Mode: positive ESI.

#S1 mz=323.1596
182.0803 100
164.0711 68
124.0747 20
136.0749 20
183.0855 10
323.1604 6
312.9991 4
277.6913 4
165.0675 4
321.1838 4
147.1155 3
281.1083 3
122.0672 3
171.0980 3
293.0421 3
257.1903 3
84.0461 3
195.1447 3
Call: C16H23N2O5+; most likely C16H22N2O5 as [M+H]+. No structure assigned. A better scan would help confirm this. tR 2.5 min.
Annotated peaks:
  136.0749 C8H10NO+
  164.0711 C9H10NO2+
  182.0803 C9H12NO3+
  323.1604 C16H23N2O5+ (precursor)

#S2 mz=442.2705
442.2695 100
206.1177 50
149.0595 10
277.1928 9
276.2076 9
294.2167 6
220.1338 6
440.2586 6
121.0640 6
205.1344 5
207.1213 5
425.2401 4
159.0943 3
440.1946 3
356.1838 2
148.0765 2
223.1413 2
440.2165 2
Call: C25H36N3O4+; most likely C25H35N3O4 as [M+H]+. No structure assigned. tR 2.5 min.
Annotated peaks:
  121.0640 C8H9O+
  148.0765 C9H10NO+
  149.0595 C9H9O2+
  205.1344 C12H17N2O+
  206.1177 C12H16NO2+
  220.1338 C13H18NO2+
  276.2076 C16H26N3O+
  294.2167 C16H28N3O2+
  442.2695 C25H36N3O4+ (precursor)
Structure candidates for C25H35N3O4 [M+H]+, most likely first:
  NCCCCN(CCCNC(=O)CCc1ccc(O)cc1)C(=O)CCc1ccc(O)cc1 (in silico) (0.11)
  O=C(CCc1ccc(O)cc1)NCCCCNCCCNC(=O)CCc1ccc(O)cc1 (in silico) (0.05)
  other (0.84)

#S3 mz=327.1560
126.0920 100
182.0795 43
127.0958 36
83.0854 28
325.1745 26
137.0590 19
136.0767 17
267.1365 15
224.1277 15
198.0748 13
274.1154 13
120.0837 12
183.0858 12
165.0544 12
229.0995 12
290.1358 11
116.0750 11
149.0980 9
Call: Tentative composition C15H23N2O6+. A better scan would help confirm this. tR 2.5 min.
Annotated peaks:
  83.0854 C6H11+
  126.0920 C7H12NO+
  136.0767 C8H10NO+
  137.0590 C8H9O2+
  165.0544 C9H9O3+
  224.1277 C12H18NO3+
  274.1154 C11H18N2O6+•

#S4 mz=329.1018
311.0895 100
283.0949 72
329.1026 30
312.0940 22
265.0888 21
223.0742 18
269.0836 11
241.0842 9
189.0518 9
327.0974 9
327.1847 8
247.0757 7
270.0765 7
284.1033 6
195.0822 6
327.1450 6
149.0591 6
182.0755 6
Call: Tentative composition C18H17O6+. This ion alone may not settle the call. tR 2.8 min.

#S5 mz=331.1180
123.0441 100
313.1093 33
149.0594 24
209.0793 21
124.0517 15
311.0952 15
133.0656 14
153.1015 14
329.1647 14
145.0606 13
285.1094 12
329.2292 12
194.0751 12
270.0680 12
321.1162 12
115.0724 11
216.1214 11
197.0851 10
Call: Tentative composition C18H19O6+. tR 2.9 min.

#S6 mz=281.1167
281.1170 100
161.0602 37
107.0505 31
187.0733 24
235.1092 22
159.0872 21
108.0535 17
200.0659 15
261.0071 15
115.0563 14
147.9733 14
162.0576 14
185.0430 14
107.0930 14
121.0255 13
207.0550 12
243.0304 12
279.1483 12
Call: The ion is C18H17O3+. A better scan would help confirm this. Some main peaks are unassigned, so the spectrum may be mixed. tR 2.9 min.

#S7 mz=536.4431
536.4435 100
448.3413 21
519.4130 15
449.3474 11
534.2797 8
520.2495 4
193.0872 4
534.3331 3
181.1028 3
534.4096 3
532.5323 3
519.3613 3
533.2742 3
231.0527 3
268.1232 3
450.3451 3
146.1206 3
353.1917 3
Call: Tentative composition C31H58N3O4+. tR 3.0 min.

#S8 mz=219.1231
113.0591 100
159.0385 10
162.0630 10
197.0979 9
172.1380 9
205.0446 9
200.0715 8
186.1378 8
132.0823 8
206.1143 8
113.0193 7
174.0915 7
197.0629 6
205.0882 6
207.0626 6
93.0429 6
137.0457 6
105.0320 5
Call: C10H19O5+; most likely C10H18O5 as [M+H]+. No structure assigned. A better scan would help confirm this. tR 2.6 min.
Annotated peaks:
  113.0591 C6H9O2+

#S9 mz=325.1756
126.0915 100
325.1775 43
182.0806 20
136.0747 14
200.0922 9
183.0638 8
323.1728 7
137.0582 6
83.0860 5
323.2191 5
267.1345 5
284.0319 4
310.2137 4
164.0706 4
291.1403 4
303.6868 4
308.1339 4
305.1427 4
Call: Tentative composition C16H25N2O5+. The call may need more than this one scan. tR 2.5 min.
Annotated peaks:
  83.0860 C6H11+
  126.0915 C7H12NO+
  182.0806 C9H12NO3+
  200.0922 C9H14NO4+
  267.1345 C13H19N2O4+ (C3H6O lost)
  325.1775 C16H25N2O5+ (precursor)

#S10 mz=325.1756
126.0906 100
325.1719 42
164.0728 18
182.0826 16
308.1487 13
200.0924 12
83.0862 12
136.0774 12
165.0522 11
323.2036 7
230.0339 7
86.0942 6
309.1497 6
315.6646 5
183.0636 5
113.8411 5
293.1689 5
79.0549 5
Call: Tentative composition C16H25N2O5+. The call may need more than this one scan. tR 2.6 min.
Annotated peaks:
  79.0549 C6H7+
  83.0862 C6H11+
  126.0906 C7H12NO+
  200.0924 C9H14NO4+
  308.1487 C16H22NO5+ (NH3 lost)

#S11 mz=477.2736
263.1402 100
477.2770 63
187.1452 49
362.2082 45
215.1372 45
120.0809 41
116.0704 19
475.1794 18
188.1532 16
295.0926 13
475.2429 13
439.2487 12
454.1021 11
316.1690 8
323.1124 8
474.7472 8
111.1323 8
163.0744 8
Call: Low-mass fragments fit 120.0809 C8H10N+, 116.0704 C5H10NO2+. Often a marker: 120.0809 (phenylalanine immonium); isomers are possible. tR 2.7 min.

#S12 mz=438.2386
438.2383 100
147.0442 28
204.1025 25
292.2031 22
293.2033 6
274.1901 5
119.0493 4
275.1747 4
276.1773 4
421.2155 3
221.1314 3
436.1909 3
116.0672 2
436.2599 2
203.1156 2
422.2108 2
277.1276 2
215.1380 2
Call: Likely Dicoumaroyl Spermidine, O=C(C=Cc1ccc(O)cc1)NCCCCNCCCNC(=O)C=Cc1ccc(O)cc1 (C25H31N3O4, [M+H]+). tR 2.6 min.
Annotated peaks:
  119.0493 C8H7O+ (*C=Cc1ccc(O)cc1)
  147.0442 C9H7O2+ coumaroyl acylium
  204.1025 C12H14NO2+ (*CCCNC(=O)C=Cc1ccc(O)cc1)
  275.1747 C16H23N2O2+
  438.2383 C25H32N3O4+ (precursor)
Structure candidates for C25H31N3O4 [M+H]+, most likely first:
  Dicoumaroyl Spermidine, O=C(C=Cc1ccc(O)cc1)NCCCCNCCCNC(=O)C=Cc1ccc(O)cc1 (0.75)
  O=C1CC(c2ccc(O)cc2)NCCCN(C(=O)C=Cc2ccc(O)cc2)CCCCN1 (0.07)
  other (0.18)

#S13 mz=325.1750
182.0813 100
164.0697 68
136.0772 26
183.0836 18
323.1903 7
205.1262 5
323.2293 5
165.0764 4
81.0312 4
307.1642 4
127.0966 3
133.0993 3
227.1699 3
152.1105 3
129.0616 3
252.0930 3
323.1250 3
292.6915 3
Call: Tentative composition C16H25N2O5+. The call may need more than this one scan. tR 2.7 min.
Annotated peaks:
  164.0697 C9H10NO2+
  165.0764 C6H13O5+
  182.0813 C9H12NO3+

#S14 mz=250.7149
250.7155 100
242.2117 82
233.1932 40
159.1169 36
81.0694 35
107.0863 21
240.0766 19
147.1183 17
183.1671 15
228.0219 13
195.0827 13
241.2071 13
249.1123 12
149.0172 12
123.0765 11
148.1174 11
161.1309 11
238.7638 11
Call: No confident match or formula. tR 3.0 min.

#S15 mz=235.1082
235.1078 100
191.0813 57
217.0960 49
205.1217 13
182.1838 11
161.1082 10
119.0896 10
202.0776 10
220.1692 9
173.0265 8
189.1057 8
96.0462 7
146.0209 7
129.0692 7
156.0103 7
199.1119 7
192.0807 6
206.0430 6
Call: The ion is C12H15N2O3+. A better scan would help confirm this. tR 2.5 min.

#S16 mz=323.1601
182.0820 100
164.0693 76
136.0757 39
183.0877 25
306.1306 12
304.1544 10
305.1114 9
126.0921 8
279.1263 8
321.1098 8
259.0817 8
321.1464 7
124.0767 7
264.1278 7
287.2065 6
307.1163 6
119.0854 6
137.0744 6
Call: C16H23N2O5+; most likely C16H22N2O5 as [M+H]+. No structure assigned. tR 2.5 min.
Annotated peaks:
  119.0854 C9H11+
  124.0767 C7H10NO+
  126.0921 C7H12NO+
  136.0757 C8H10NO+
  182.0820 C9H12NO3+

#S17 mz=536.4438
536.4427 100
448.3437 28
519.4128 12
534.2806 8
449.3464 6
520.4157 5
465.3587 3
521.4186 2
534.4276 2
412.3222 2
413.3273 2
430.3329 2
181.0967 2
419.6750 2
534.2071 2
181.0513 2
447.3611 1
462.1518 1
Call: Tentative composition C31H58N3O4+. A better scan would help confirm this. tR 2.9 min.

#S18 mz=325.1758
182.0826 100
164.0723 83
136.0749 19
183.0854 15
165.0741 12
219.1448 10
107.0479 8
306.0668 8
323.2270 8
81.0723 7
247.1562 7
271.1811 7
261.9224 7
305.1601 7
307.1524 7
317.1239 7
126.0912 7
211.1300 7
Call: Tentative composition C16H25N2O5+. The call may need more than this one scan. tR 2.8 min.

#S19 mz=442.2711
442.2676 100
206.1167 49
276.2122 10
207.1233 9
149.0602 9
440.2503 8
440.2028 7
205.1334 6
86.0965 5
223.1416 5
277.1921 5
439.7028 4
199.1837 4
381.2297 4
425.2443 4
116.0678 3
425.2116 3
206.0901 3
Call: C25H36N3O4+; most likely C25H35N3O4 as [M+H]+. No structure assigned. A better scan would help confirm this. tR 2.5 min.
Annotated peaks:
  86.0965 C5H12N+
  149.0602 C9H9O2+
  205.1334 C12H17N2O+
  206.1167 C12H16NO2+
  277.1921 C16H25N2O2+
  425.2443 C25H33N2O4+ (NH3 lost)
  442.2676 C25H36N3O4+ (precursor)
Structure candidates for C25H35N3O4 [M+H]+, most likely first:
  NCCCCN(CCCNC(=O)CCc1ccc(O)cc1)C(=O)CCc1ccc(O)cc1 (in silico) (0.10)
  O=C(CCc1ccc(O)cc1)NCCCCNCCCNC(=O)CCc1ccc(O)cc1 (in silico) (0.04)
  other (0.86)

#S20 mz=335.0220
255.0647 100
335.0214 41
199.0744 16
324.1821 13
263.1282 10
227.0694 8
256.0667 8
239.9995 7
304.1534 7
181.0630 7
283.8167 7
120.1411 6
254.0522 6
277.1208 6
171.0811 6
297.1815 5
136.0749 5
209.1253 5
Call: C15H11O7S+; most likely C15H10O7S as [M+H]+. No structure assigned. tR 2.7 min.
Annotated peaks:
  171.0811 C12H11O+
  199.0744 C13H11O2+
  227.0694 C14H11O3+
  255.0647 C15H11O4+ (SO3 lost)
  335.0214 C15H11O7S+ (precursor)

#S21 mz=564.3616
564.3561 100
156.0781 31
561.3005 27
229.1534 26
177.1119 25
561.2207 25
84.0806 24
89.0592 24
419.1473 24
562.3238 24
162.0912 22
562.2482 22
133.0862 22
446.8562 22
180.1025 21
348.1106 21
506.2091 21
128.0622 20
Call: Tentative composition C24H54NO13+. A better scan would help confirm this. tR 2.6 min.

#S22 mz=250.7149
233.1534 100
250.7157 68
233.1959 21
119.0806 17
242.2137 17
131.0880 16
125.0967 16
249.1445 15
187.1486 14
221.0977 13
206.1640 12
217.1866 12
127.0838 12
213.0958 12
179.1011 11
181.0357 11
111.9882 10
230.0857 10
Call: Not annotated. tR 2.9 min.

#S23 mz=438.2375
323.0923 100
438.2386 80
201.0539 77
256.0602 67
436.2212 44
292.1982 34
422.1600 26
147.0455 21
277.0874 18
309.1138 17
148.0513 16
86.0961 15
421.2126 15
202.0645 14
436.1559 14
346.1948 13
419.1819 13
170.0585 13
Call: Tentative composition C25H32N3O4+. A better scan would help confirm this. tR 2.6 min.

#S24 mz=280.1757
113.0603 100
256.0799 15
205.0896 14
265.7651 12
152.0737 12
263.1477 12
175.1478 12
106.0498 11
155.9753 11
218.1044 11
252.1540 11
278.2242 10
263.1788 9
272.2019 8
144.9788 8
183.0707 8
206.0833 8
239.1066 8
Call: Tentative composition C12H26NO6+. tR 2.8 min.
Annotated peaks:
  106.0498 C3H8NO3+
  113.0603 C6H9O2+

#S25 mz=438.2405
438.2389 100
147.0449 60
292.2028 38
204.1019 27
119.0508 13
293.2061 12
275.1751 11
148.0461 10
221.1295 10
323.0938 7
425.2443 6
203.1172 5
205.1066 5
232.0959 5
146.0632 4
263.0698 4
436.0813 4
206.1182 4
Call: Likely Dicoumaroyl Spermidine, O=C(C=Cc1ccc(O)cc1)NCCCCNCCCNC(=O)C=Cc1ccc(O)cc1 (C25H31N3O4, [M+H]+). tR 2.6 min.
Annotated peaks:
  147.0449 C9H7O2+ coumaroyl acylium
  203.1172 C12H15N2O+
  204.1019 C12H14NO2+ (*CCCNC(=O)C=Cc1ccc(O)cc1)
  206.1182 C12H16NO2+ (*CCCNC(=O)C=Cc1ccc(O)cc1)
  232.0959 C13H14NO3+
  263.0698 C17H11O3+
  275.1751 C16H23N2O2+
  292.2028 C16H26N3O2+
  438.2389 C25H32N3O4+ (precursor)
Structure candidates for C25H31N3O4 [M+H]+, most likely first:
  Dicoumaroyl Spermidine, O=C(C=Cc1ccc(O)cc1)NCCCCNCCCNC(=O)C=Cc1ccc(O)cc1 (0.74)
  O=C1CC(c2ccc(O)cc2)NCCCN(C(=O)C=Cc2ccc(O)cc2)CCCCN1 (0.07)
  other (0.19)

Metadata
Sample origin: Mus musculus
Instrument: maXis
Material: feces
Project: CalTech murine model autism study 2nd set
